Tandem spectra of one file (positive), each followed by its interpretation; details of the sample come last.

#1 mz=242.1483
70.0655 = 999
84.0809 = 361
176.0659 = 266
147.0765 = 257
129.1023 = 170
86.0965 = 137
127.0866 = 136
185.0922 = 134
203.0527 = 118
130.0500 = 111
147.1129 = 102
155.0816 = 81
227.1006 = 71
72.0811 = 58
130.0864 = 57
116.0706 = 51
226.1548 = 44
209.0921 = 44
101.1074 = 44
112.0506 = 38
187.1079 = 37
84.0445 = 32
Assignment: Fragments with one fitting formula: 155.0816 C7H11N2O2+, 147.1129 C6H15N2O2+, 147.0765 C5H11N2O3+, 130.0864 C6H12NO2+, 130.0500 C5H8NO3+, 129.1023 C6H13N2O+, 127.0866 C6H11N2O+, 116.0706 C5H10NO2+, 86.0965 C5H12N+, 84.0809 C5H10N+, 72.0811 C4H10N+, 70.0655 C4H8N+. Often a marker: 84.0809 (lysine or pipecolate immonium), 70.0655 (proline immonium); isomers are possible. No confident formula. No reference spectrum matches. Retention 0.6 min.

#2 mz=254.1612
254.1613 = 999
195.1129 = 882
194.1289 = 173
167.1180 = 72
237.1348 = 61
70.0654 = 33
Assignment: Tentatively Verpacamide A, NC(N)=NCCCC1NC(=O)C2CCCN2C1=O or a related isomer (C11H19N5O2, [M+H]+). Class: Carboxylic acids and derivatives. Retention 0.7 min.
Assigned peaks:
m/z 254.1613 precursor
m/z 237.1348 C11H17N4O2+ (NH3 lost)
m/z 195.1129 C10H15N2O2+ (CH5N3 lost)
m/z 194.1289 C10H16N3O+ (CH4N2O lost)
m/z 167.1180 C9H15N2O+ (C2H5N3O lost)
Chance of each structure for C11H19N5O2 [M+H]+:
Verpacamide A, NC(N)=NCCCC1NC(=O)C2CCCN2C1=O: 0.60
other: 0.40

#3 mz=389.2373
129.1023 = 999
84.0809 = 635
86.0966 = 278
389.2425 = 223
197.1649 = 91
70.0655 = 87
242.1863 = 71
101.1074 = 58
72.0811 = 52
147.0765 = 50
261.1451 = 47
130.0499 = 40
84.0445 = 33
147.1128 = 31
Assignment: Tentatively glutamylleucyllysine, CC(C)CC(NC(=O)C(N)CCC(=O)O)C(=O)NC(CCCCN)C(=O)O or a related isomer (C17H32N4O6, [M+H]+). Class: Polypeptides. Retention 0.7 min.
Assigned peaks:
m/z 389.2425 precursor
m/z 261.1451 C11H21N2O5+
m/z 242.1863 C12H24N3O2+
m/z 197.1649 C11H21N2O+
m/z 147.0765 C5H11N2O3+
m/z 129.1023 C6H13N2O+
m/z 101.1074 C5H13N2+
m/z 86.0966 C5H12N+
m/z 84.0809 C5H10N+
m/z 72.0811 C4H10N+
m/z 70.0655 C4H8N+
Chance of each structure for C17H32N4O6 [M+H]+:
glutamylleucyllysine, CC(C)CC(NC(=O)C(N)CCC(=O)O)C(=O)NC(CCCCN)C(=O)O: 0.21
leucylglutamyllysine, CC(C)CC(N)C(=O)NC(CCC(=O)O)C(=O)NC(CCCCN)C(=O)O: 0.09
glutamylisoleucyllysine, CCC(C)C(NC(=O)C(N)CCC(=O)O)C(=O)NC(CCCCN)C(=O)O: 0.06
IEK, CCC(C)C(N)C(=O)NC(CCC(=O)O)C(=O)NC(CCCCN)C(=O)O: 0.04
other: 0.60

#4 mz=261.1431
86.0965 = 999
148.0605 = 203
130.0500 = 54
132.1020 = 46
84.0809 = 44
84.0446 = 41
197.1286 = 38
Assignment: [M+H]+ of C11H20N2O5; probably Leu-Glu, CC(C)CC(N)C(=O)NC(CCC(=O)O)C(=O)O or a near isomer. Class: Carboxylic acids and derivatives. Retention 0.7 min.
Assigned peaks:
m/z 148.0605 C5H10NO4+
m/z 132.1020 C6H14NO2+
m/z 130.0500 C5H8NO3+
m/z 86.0965 C5H12N+
m/z 84.0809 C5H10N+
m/z 84.0446 C4H6NO+
Chance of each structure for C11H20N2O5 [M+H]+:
Leu-Glu, CC(C)CC(N)C(=O)NC(CCC(=O)O)C(=O)O: 0.87
other: 0.13

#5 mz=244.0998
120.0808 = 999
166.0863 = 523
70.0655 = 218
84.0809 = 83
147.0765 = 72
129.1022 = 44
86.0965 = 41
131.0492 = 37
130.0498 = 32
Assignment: Candidate ion formulas, none certain: C11H18NO3S+ (81% of fragment height). If right, neutral C11H17NO3S, [M+H]+. Under C11H18NO3S+: assigned ions: 166.0863 C9H12NO2+, 120.0808 C8H10N+, 86.0965 C5H12N+, 84.0809 C5H10N+, 70.0655 C4H8N+. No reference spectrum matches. Retention 0.9 min.

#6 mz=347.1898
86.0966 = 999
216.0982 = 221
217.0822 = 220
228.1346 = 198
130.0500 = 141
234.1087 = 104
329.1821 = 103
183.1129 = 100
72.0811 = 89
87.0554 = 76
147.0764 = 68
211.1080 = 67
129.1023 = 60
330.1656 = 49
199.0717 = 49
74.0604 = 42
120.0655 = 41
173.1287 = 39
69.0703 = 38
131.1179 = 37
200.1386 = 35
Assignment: Fragments with one fitting formula: 147.0764 C5H11N2O3+, 130.0500 C5H8NO3+, 129.1023 C6H13N2O+, 87.0554 C3H7N2O+, 86.0966 C5H12N+, 72.0811 C4H10N+. Often a marker: 86.0966 (leucine or isoleucine immonium); isomers are possible. No confident formula. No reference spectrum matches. Retention 0.9 min.

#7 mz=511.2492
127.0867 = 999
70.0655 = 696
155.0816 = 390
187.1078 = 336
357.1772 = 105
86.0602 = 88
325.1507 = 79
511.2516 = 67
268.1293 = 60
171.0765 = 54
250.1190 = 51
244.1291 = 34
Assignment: Tentatively CC(NC(=O)C1CCCN1C(=O)CNC(=O)C1CC(O)CN1C(=O)C1CCCN1C(=O)CN)C(=O)O or a related isomer (C22H34N6O8, [M+H]+). Class: Polypeptides. Retention 1.0 min.
Assigned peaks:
m/z 511.2516 precursor
m/z 357.1772 C15H25N4O6+
m/z 325.1507 C14H21N4O5+
m/z 268.1293 C12H18N3O4+
m/z 250.1190 C12H16N3O3+
m/z 187.1078 C8H15N2O3+
m/z 171.0765 C7H11N2O3+
m/z 155.0816 C7H11N2O2+
m/z 127.0867 C6H11N2O+
m/z 86.0602 C4H8NO+
m/z 70.0655 C4H8N+
Chance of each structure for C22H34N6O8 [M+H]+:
CC(NC(=O)C1CCCN1C(=O)CNC(=O)C1CC(O)CN1C(=O)C1CCCN1C(=O)CN)C(=O)O: 0.65
other: 0.35

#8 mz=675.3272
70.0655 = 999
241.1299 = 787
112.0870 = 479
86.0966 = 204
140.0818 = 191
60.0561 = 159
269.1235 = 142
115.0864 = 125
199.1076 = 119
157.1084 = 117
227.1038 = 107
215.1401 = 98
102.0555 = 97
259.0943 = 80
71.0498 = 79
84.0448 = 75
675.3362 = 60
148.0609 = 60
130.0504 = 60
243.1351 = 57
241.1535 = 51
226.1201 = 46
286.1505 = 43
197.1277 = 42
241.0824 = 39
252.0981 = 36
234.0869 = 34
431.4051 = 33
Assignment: Tentatively CC(C)CC(NC(=O)C(CCC(=O)O)NC(=O)C(N)CCCN=C(N)N)C(=O)NC(CCC(=O)O)C(=O)NC(CCC(=O)O)C(=O)O or a related isomer (C27H46N8O12, [M+H]+). Class: Polypeptides. Retention 1.0 min.
Assigned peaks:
m/z 675.3362 precursor
m/z 259.0943 C11H11N6O2+
m/z 241.1299 C10H17N4O3+
m/z 215.1401 C10H19N2O3+
m/z 199.1076 C9H15N2O3+
m/z 157.1084 C6H13N4O+
m/z 140.0818 C6H10N3O+
m/z 130.0504 C5H8NO3+
m/z 115.0864 C5H11N2O+
m/z 112.0870 C5H10N3+
m/z 102.0555 C4H8NO2+
m/z 86.0966 C5H12N+
m/z 84.0448 C4H6NO+
m/z 71.0498 C4H7O+
m/z 70.0655 C4H8N+

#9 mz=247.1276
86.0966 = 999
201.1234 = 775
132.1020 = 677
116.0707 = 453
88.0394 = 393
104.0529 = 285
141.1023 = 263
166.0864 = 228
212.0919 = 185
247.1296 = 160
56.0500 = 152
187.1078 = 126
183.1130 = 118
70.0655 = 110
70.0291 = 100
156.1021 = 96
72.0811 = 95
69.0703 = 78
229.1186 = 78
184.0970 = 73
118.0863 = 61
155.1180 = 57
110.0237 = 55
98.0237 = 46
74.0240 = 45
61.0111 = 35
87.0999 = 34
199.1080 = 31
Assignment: Likely formula C10H18N2O5 ([M+H]+, ion C10H19N2O5+). Class: Carboxylic acids and derivatives. Retention 1.1 min.
Assigned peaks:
m/z 247.1296 precursor
m/z 229.1186 C10H17N2O4+ (H2O lost)
m/z 212.0919 C10H14NO4+ (H2O + NH3 lost)
m/z 201.1234 C9H17N2O3+ (CH2O2 lost)
m/z 187.1078 C8H15N2O3+ (C2H4O2 lost)
m/z 184.0970 C9H14NO3+ (CH5NO2 lost)
m/z 183.1130 C9H15N2O2+ (CH2O2 + H2O lost)
m/z 166.0864 C9H12NO2+ (CH7NO3 lost)
m/z 156.1021 C8H14NO2+ (C2H5NO3 lost)
m/z 155.1180 C8H15N2O+ (C2H4O4 lost)
m/z 141.1023 C7H13N2O+
m/z 132.1020 C6H14NO2+
m/z 118.0863 C5H12NO2+
m/z 116.0707 C5H10NO2+
m/z 110.0237 C5H4NO2+
m/z 98.0237 C4H4NO2+
m/z 88.0394 C3H6NO2+
m/z 86.0966 C5H12N+
m/z 74.0240 C2H4NO2+
m/z 72.0811 C4H10N+
m/z 70.0655 C4H8N+
m/z 70.0291 C3H4NO+
m/z 69.0703 C5H9+
m/z 56.0500 C3H6N+
Chance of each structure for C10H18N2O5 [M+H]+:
Asp-Ile, CCC(C)C(NC(=O)C(N)CC(=O)O)C(=O)O: 0.30
aspartylleucine, CC(C)CC(NC(=O)C(N)CC(=O)O)C(=O)O: 0.18
other: 0.52

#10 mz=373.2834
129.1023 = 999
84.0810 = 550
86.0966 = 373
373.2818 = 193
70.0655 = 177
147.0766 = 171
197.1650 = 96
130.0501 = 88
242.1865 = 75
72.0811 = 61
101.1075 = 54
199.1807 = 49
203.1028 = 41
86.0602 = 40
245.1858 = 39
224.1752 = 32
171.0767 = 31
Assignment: Tentatively Lys-Ile-Leu, CCC(C)C(NC(=O)C(N)CCCCN)C(=O)NC(CC(C)C)C(=O)O or a related isomer (C18H36N4O4, [M+H]+). Class: Polypeptides. Retention 1.2 min.
Assigned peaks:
m/z 373.2818 precursor
m/z 242.1865 C12H24N3O2+
m/z 203.1028 C8H15N2O4+
m/z 199.1807 C11H23N2O+
m/z 197.1650 C11H21N2O+
m/z 147.0766 C5H11N2O3+
m/z 130.0501 C5H8NO3+
m/z 129.1023 C6H13N2O+
m/z 101.1075 C5H13N2+
m/z 86.0966 C5H12N+
m/z 86.0602 C4H8NO+
m/z 84.0810 C5H10N+
m/z 72.0811 C4H10N+
m/z 70.0655 C4H8N+

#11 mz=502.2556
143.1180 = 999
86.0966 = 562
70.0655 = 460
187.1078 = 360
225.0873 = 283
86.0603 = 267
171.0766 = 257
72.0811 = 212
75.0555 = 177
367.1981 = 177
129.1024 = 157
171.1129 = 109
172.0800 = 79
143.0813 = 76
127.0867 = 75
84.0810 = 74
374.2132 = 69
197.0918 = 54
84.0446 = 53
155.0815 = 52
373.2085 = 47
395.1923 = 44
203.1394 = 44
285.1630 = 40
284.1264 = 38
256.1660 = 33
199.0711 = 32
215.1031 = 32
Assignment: Fragments with one fitting formula: 171.1129 C8H15N2O2+, 171.0766 C7H11N2O3+, 143.1180 C7H15N2O+, 143.0813 C6H11N2O2+, 129.1024 C6H13N2O+, 127.0867 C6H11N2O+, 86.0966 C5H12N+, 86.0603 C4H8NO+, 84.0810 C5H10N+, 84.0446 C4H6NO+, 75.0555 C2H7N2O+, 72.0811 C4H10N+, 70.0655 C4H8N+. Often a marker: 86.0966 (leucine or isoleucine immonium), 70.0655 (proline immonium); isomers are possible. Candidate ion formulas, none certain: C26H36N3O7+ (97% of fragment height). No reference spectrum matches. Retention 1.2 min.

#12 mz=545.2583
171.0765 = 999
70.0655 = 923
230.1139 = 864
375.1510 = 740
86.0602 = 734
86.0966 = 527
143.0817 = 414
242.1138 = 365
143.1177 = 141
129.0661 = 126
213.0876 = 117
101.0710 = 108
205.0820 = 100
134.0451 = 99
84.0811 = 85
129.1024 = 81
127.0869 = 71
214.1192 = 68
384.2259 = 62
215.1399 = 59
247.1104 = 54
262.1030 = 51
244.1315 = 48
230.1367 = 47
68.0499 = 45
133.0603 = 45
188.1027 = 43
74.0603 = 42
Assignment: Likely formula C22H36N6O10 ([M+H]+, ion C22H37N6O10+). Class: Carboxylic acids and derivatives. A better scan would help confirm this. Retention 1.3 min.
Assigned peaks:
m/z 375.1510 C14H23N4O8+
m/z 262.1030 C9H16N3O6+
m/z 242.1138 C10H16N3O4+
m/z 230.1139 C9H16N3O4+
m/z 215.1399 C10H19N2O3+
m/z 214.1192 C9H16N3O3+
m/z 205.0820 C7H13N2O5+
m/z 188.1027 C7H14N3O3+
m/z 171.0765 C7H11N2O3+
m/z 143.1177 C7H15N2O+
m/z 143.0817 C6H11N2O2+
m/z 134.0451 C4H8NO4+
m/z 133.0603 C4H9N2O3+
m/z 129.1024 C6H13N2O+
m/z 129.0661 C5H9N2O2+
m/z 127.0869 C6H11N2O+
m/z 101.0710 C4H9N2O+
m/z 86.0966 C5H12N+
m/z 86.0602 C4H8NO+
m/z 84.0811 C5H10N+
m/z 74.0603 C3H8NO+
m/z 70.0655 C4H8N+
m/z 68.0499 C4H6N+

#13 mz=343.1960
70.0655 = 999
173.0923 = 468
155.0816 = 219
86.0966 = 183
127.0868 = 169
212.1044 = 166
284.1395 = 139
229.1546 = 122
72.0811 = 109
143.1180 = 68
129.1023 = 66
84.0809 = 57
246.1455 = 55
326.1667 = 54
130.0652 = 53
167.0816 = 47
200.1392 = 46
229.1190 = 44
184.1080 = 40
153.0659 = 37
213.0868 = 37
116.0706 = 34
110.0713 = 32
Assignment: Ion formula probably C15H27N4O5+. Possibly formed in the source. Retention 1.3 min.
Assigned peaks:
m/z 246.1455 C10H20N3O4+ (C5H7NO lost)
m/z 229.1546 C11H21N2O3+
m/z 229.1190 C10H17N2O4+
m/z 212.1044 C11H16O4+•
m/z 200.1392 C9H18N3O2+
m/z 173.0923 C7H13N2O3+
m/z 167.0816 C8H11N2O2+
m/z 155.0816 C7H11N2O2+
m/z 143.1180 C7H15N2O+
m/z 130.0652 C9H8N+
m/z 129.1023 C6H13N2O+
m/z 127.0868 C6H11N2O+
m/z 86.0966 C5H12N+
m/z 84.0809 C5H10N+
m/z 72.0811 C4H10N+
m/z 70.0655 C4H8N+

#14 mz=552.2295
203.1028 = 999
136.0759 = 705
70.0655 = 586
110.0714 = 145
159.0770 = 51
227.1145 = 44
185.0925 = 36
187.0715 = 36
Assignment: Tentatively CC(NC(=O)C(N)CC(=O)O)C(=O)NC(Cc1ccc(O)cc1)C(=O)N1CCCC1C(=O)NC(CO)C(=O)O or a related isomer (C24H33N5O10, [M+H]+). Class: Polypeptides. Retention 1.4 min.
Assigned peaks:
m/z 227.1145 C9H15N4O3+
m/z 203.1028 C8H15N2O4+
m/z 159.0770 C6H11N2O3+
m/z 136.0759 C8H10NO+
m/z 110.0714 C5H8N3+
m/z 70.0655 C4H8N+
Chance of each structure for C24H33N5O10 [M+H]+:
CC(NC(=O)C(N)CC(=O)O)C(=O)NC(Cc1ccc(O)cc1)C(=O)N1CCCC1C(=O)NC(CO)C(=O)O: 0.24
NCC(=O)NC(CCC(=O)O)C(=O)NC(Cc1ccc(O)cc1)C(=O)N1CCCC1C(=O)NC(CO)C(=O)O (in silico): 0.03
other: 0.73

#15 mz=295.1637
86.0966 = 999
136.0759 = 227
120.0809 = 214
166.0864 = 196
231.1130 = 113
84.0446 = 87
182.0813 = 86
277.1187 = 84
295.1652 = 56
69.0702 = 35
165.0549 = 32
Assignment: Tentatively H-Leu-Tyr-OH, CC(C)CC(N)C(=O)NC(Cc1ccc(O)cc1)C(=O)O or a related isomer (C15H22N2O4, [M+H]+). Class: Carboxylic acids and derivatives. Retention 1.4 min.
Assigned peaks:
m/z 295.1652 precursor
m/z 231.1130 C13H15N2O2+ (C2H8O2 lost)
m/z 182.0813 C9H12NO3+
m/z 166.0864 C9H12NO2+
m/z 136.0759 C8H10NO+
m/z 120.0809 C8H10N+
m/z 86.0966 C5H12N+
m/z 84.0446 C4H6NO+
Chance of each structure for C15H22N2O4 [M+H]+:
H-Leu-Tyr-OH, CC(C)CC(N)C(=O)NC(Cc1ccc(O)cc1)C(=O)O: 0.56
Ile-Tyr, CCC(C)C(N)C(=O)NC(Cc1ccc(O)cc1)C(=O)O: 0.11
other: 0.33

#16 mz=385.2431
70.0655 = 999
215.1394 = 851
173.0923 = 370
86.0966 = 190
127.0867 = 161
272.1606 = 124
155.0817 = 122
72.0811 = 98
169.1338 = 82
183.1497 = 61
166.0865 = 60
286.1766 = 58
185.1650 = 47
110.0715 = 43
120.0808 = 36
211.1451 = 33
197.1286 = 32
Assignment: Likely formula C18H32N4O5 ([M+H]+, ion C18H33N4O5+). Retention 1.4 min.
Assigned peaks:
m/z 286.1766 C13H24N3O4+ (C5H9NO lost)
m/z 272.1606 C12H22N3O4+
m/z 215.1394 C10H19N2O3+
m/z 185.1650 C10H21N2O+
m/z 183.1497 C10H19N2O+
m/z 173.0923 C7H13N2O3+
m/z 169.1338 C9H17N2O+
m/z 166.0865 C9H12NO2+
m/z 155.0817 C7H11N2O2+
m/z 127.0867 C6H11N2O+
m/z 110.0715 C5H8N3+
m/z 86.0966 C5H12N+
m/z 72.0811 C4H10N+
m/z 70.0655 C4H8N+

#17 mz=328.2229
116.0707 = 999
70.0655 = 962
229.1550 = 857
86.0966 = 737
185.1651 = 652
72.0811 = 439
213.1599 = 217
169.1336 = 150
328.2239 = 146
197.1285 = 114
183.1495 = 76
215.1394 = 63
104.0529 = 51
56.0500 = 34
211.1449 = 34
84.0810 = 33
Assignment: Tentatively Leu-Val-Pro, CC(C)CC(N)C(=O)NC(C(=O)N1CCCC1C(=O)O)C(C)C or a related isomer (C16H29N3O4, [M+H]+). Class: Carboxylic acids and derivatives. Retention 1.4 min.
Assigned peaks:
m/z 328.2239 precursor
m/z 229.1550 C11H21N2O3+ (C5H9NO lost)
m/z 215.1394 C10H19N2O3+
m/z 213.1599 C11H21N2O2+
m/z 197.1285 C10H17N2O2+
m/z 185.1651 C10H21N2O+
m/z 183.1495 C10H19N2O+
m/z 169.1336 C9H17N2O+
m/z 116.0707 C5H10NO2+
m/z 86.0966 C5H12N+
m/z 72.0811 C4H10N+
m/z 70.0655 C4H8N+
Chance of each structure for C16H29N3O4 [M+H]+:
Ile-Val-Pro, CCC(C)C(N)C(=O)NC(C(=O)N1CCCC1C(=O)O)C(C)C: 0.14
Leu-Val-Pro, CC(C)CC(N)C(=O)NC(C(=O)N1CCCC1C(=O)O)C(C)C: 0.06
Val-Ile-Pro, CCC(C)C(NC(=O)C(N)C(C)C)C(=O)N1CCCC1C(=O)O: 0.06
other: 0.74

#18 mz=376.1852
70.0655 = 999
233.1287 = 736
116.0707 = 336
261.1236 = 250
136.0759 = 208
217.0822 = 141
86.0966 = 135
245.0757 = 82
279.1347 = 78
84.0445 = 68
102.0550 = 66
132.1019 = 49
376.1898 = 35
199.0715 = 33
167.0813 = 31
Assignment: Tentatively Pro-Tyr-Pro, O=C(NC(Cc1ccc(O)cc1)C(=O)N1CCCC1C(=O)O)C1CCCN1 or a related isomer (C19H25N3O5, [M+H]+). Retention 1.4 min.
Assigned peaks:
m/z 376.1898 precursor
m/z 279.1347 C14H19N2O4+ (C5H7NO lost)
m/z 261.1236 C14H17N2O3+
m/z 233.1287 C13H17N2O2+
m/z 217.0822 C8H13N2O5+
m/z 136.0759 C8H10NO+
m/z 132.1019 C6H14NO2+
m/z 116.0707 C5H10NO2+
m/z 102.0550 C4H8NO2+
m/z 86.0966 C5H12N+
m/z 84.0445 C4H6NO+
m/z 70.0655 C4H8N+
Chance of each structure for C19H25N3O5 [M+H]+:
Pro-Tyr-Pro, O=C(NC(Cc1ccc(O)cc1)C(=O)N1CCCC1C(=O)O)C1CCCN1: 0.67
other: 0.33

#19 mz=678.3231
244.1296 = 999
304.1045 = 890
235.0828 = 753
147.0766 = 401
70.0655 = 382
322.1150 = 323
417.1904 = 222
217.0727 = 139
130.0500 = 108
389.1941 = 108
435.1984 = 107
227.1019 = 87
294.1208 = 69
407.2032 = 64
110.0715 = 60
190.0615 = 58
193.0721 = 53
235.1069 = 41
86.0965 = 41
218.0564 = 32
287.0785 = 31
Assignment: Ion formula probably C29H44N9O10+. Class: Polypeptides. Retention 1.5 min.
Assigned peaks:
m/z 235.0828 C10H11N4O3+
m/z 227.1019 C10H15N2O4+
m/z 217.0727 C10H9N4O2+
m/z 193.0721 C8H9N4O2+
m/z 190.0615 C9H8N3O2+
m/z 147.0766 C5H11N2O3+
m/z 130.0500 C5H8NO3+
m/z 110.0715 C5H8N3+
m/z 86.0965 C5H12N+
m/z 70.0655 C4H8N+

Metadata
Sample origin: Bacteroides thetaiotaomicron
Acquired on: Q Exactive
Preparation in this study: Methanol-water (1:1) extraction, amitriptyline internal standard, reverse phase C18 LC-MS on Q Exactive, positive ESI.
Sample: treatment: reference chemical mix; method: C18 reverse phase, positive ESI, Q Exactive; medium: diluted BHI; setting: anaerobic; material: culture supernatant; strain: VPI-5482; time: 0 h; extract: methanol-water (1:1); dose: 10 uL
Study: Bacteroides thetaiotaomicron
